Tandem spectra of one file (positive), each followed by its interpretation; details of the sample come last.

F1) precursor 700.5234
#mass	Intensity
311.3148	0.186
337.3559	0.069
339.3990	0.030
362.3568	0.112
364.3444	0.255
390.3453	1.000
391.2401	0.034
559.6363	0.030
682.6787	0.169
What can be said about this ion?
The ion is C39H75NO7P+. This scan alone may not settle the call. It comes off at 56.6 min.

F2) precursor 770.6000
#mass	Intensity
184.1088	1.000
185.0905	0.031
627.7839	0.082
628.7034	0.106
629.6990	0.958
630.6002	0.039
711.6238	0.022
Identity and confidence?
A weak lead: PC O-36:3, C44H85NO7P, [M]+. Much of the strong signal is not assigned to this ion. It comes off at 56.5 min.

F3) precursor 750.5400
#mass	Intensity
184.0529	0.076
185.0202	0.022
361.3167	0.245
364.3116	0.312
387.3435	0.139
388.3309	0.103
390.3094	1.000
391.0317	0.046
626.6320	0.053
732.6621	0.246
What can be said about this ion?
The ion is C43H77NO7P+. This scan alone may not settle the call. It comes off at 56.6 min.

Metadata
Source: Homo sapiens
Mass spectrometer: LTQ Orbitrap Velos
Time: 24 h
Treatment: icMERS-CoV infection
Material: primary human airway epithelial cells
Method: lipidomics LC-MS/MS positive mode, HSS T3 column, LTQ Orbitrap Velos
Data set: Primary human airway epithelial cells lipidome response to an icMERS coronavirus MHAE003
